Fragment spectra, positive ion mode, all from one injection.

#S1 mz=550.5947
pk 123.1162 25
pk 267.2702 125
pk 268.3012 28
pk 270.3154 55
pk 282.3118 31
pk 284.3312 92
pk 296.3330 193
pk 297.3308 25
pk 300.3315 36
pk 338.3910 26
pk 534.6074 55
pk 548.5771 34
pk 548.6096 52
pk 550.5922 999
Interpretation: Ion formula probably C37H76NO+. This scan alone may not settle the call. (p = 0.59). Observed at 630 s.

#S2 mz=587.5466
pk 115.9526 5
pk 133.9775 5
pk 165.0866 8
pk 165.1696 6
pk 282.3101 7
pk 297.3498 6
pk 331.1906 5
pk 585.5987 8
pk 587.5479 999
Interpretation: Ion formula C36H72N2NaO2+; adduct and structure open. Another ion of the same compound would help confirm this. Observed at 686 s.

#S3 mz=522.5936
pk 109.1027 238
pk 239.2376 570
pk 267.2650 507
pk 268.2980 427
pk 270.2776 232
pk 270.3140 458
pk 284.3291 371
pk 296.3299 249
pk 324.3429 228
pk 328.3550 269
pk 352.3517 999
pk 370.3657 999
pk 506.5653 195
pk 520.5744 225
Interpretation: Ion formula probably C36H76N+. This scan alone may not settle the call. Observed at 629 s.

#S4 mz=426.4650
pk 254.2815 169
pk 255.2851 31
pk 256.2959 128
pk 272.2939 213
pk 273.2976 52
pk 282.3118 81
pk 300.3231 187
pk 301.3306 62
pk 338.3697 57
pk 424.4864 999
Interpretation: Ion formula probably C28H60NO+. This scan alone may not settle the call. Much of the strong signal is not assigned to this ion. Observed at 645 s.

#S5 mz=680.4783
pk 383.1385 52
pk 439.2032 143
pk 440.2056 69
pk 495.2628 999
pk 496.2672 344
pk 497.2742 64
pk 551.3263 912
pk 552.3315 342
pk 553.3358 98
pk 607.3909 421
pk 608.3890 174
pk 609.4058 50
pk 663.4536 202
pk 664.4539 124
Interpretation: Losses from the precursor: NH3 to 663.4536. Fragment formulas: 663.4536 C42H64O4P+, 608.3890 C37H55NO4P+, 607.3909 C38H56O4P+, 551.3263 C34H48O4P+. Ion formula probably C42H67NO4P+. Likely class: Organic phosphoric acids and derivatives. (p = 0.86). Observed at 616 s.

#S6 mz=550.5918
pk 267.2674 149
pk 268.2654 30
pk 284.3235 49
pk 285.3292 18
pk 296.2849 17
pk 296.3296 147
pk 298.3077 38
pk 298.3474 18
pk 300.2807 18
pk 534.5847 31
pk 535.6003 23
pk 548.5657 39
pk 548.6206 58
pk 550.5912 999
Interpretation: Ion formula probably C37H76NO+. This scan alone may not settle the call. Observed at 663 s.

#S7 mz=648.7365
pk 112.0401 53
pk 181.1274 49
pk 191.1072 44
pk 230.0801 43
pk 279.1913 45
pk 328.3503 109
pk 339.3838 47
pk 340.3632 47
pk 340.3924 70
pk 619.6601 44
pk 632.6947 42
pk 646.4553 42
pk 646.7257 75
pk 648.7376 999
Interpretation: Ion formula probably C45H94N+. Observed at 669 s.

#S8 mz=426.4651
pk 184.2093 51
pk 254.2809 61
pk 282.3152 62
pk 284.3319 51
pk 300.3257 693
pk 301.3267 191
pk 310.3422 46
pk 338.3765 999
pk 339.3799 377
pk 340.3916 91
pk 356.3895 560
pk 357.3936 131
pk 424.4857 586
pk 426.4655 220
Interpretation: Ion formula probably C28H60NO+. This scan alone may not settle the call. Observed at 688 s.

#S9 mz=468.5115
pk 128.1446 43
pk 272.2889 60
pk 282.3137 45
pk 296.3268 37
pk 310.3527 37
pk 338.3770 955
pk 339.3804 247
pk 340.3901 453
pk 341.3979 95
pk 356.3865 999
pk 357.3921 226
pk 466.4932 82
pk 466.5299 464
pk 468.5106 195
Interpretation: Fragments: 338.3770 C23H48N+, 128.1446 C8H18N+. Ion formula probably C31H66NO+. Observed at 622 s.

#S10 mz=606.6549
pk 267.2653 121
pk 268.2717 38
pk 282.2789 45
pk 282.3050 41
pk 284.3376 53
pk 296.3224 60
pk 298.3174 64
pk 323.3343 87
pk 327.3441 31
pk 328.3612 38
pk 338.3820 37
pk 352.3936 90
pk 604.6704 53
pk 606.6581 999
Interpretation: Unassigned. Observed at 687 s.

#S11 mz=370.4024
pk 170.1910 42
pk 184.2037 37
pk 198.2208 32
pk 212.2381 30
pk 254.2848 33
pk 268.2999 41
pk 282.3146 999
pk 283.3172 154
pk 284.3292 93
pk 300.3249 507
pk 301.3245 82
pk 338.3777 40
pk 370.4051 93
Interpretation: Ion formula probably C24H52NO+. This scan alone may not settle the call. (p = 0.70). Observed at 680 s.

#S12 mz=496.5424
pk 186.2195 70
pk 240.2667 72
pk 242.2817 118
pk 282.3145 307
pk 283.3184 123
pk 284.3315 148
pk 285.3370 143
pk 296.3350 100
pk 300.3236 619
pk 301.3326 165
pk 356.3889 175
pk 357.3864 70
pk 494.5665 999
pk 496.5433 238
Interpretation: Ion formula probably C33H70NO+. Observed at 625 s.

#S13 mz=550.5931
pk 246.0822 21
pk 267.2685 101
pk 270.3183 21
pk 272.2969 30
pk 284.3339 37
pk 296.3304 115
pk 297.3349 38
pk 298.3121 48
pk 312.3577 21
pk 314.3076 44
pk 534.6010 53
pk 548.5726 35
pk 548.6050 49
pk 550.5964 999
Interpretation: Ion formula probably C37H76NO+. This scan alone may not settle the call. Observed at 694 s.

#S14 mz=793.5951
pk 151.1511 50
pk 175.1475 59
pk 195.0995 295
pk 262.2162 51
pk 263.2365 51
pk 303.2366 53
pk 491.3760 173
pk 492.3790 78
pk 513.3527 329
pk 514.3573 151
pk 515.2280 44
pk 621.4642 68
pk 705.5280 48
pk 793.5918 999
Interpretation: Ion formula probably C48H82NaO7+. This scan alone may not settle the call. Observed at 651 s.

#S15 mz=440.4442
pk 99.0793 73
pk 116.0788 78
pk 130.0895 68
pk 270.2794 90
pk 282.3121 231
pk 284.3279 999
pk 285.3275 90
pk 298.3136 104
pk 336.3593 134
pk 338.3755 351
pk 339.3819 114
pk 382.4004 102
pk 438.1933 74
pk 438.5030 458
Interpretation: Ion formula probably C28H58NO2+. This scan alone may not settle the call. Much of the strong signal is not assigned to this ion. Observed at 641 s.

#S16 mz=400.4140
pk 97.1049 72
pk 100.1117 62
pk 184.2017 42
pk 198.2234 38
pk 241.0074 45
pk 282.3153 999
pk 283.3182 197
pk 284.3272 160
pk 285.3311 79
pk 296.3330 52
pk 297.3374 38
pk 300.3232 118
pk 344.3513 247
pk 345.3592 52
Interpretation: Losses from the precursor: C4H8 to 344.3513. Low-mass fragments fit 100.1117 C6H14N+. Candidate ion formulas, none certain: C25H54NO2+ (34% of fragment height). Observed at 619 s.

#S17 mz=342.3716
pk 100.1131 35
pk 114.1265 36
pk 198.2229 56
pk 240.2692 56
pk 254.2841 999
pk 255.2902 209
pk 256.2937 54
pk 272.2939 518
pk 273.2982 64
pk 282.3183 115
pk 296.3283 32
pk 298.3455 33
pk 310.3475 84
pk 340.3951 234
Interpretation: Candidate ion formulas, none certain: C22H48NO+ (47% of fragment height). If right, neutral C22H47NO, [M+H]+. Observed at 627 s.

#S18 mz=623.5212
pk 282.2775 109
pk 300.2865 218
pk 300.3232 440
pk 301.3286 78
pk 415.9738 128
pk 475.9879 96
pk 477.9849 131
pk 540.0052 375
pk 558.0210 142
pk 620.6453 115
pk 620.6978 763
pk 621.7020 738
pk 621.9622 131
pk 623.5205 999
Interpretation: Reads as inorganic or metal-containing ion. This scan alone may not settle the call. (p = 0.78). Observed at 627 s.

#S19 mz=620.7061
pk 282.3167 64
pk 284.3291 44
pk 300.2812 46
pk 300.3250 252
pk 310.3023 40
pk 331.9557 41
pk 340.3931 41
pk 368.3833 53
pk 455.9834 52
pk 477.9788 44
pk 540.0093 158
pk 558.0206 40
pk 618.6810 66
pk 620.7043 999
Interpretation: Reads as inorganic or metal-containing ion. This scan alone may not settle the call. (p = 0.70). Observed at 679 s.

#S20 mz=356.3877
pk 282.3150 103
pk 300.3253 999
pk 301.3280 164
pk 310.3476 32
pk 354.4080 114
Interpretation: Losses from the precursor: C4H8 to 300.3253. Candidate ion formulas, none certain: C23H50NO+ (62% of fragment height). If right, neutral C23H49NO, [M+H]+. Under C23H50NO+: fragments: 300.3253 C19H42NO+, 282.3150 C19H40N+. Observed at 655 s.

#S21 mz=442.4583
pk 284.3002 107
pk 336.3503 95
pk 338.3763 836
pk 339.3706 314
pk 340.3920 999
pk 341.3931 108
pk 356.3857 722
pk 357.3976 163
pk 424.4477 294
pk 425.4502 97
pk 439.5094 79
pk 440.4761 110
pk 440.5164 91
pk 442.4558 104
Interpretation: Losses from the precursor: H2O to 424.4477. Ion formula probably C28H60NO2+. This scan alone may not settle the call. Observed at 661 s.

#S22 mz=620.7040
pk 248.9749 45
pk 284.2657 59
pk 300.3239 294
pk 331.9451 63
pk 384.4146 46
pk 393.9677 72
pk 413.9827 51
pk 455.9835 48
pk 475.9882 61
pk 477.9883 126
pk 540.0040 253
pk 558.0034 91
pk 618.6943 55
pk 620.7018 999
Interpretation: Reads as inorganic or metal-containing ion. This scan alone may not settle the call. (p = 0.78). Observed at 627 s.

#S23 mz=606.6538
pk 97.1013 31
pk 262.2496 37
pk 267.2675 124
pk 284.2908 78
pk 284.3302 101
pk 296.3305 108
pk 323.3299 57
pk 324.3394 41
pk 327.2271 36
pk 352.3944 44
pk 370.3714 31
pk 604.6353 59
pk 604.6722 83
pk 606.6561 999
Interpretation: Low-mass fragments fit 97.1013 C7H13+. Candidate ion formulas, none certain: C41H84NO+ (46% of fragment height). Observed at 622 s.

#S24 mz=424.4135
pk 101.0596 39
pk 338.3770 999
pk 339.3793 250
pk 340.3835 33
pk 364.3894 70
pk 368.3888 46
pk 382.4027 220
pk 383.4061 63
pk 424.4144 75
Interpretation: Losses from the precursor: C2H2O to 382.4027. Ion formula probably C27H54NO2+. This scan alone may not settle the call. (p = 0.70). Observed at 620 s.

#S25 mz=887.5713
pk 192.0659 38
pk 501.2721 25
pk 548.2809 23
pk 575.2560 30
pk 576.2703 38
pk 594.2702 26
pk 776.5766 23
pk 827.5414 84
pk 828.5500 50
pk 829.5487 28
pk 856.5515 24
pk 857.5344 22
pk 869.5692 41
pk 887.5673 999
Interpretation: Ion formula probably C55H75N4O6+. This scan alone may not settle the call. (p = 0.73). Observed at 649 s.

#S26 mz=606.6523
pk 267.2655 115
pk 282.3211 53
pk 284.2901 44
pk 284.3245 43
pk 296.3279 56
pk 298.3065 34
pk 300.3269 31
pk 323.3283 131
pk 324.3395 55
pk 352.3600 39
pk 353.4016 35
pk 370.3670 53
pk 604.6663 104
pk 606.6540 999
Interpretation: No confident match or formula. Observed at 657 s.

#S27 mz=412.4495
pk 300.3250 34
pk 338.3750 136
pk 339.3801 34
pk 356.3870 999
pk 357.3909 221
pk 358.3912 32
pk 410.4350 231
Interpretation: Losses from the precursor: C4H8 to 356.3870. Ion formula probably C27H58NO+. This scan alone may not settle the call. Observed at 640 s.

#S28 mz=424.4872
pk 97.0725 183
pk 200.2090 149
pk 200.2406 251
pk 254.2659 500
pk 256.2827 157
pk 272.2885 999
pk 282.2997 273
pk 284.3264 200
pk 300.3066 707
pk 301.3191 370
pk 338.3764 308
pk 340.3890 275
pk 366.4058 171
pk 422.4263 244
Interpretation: Ion formula probably C29H62N+. This scan alone may not settle the call. Observed at 643 s.

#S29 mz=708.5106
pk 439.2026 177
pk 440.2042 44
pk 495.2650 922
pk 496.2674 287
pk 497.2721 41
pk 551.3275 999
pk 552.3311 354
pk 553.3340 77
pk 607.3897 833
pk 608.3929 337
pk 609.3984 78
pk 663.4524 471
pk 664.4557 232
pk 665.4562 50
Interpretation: Losses from the precursor: C2H7N to 663.4524. Candidate ion formulas, none certain: C44H71NO4P+ (67% of fragment height). Observed at 617 s.

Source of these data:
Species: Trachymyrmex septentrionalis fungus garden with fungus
Mass spectrometer: maXis
Study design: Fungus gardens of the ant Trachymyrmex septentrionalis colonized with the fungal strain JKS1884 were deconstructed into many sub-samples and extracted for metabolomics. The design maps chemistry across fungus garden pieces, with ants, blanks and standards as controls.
Sample: method: C18 reverse phase, ESI positive, maXis Q-TOF; material: fungus garden; strain: JKS1884; extract: dichloromethane-methanol 2:1
Study: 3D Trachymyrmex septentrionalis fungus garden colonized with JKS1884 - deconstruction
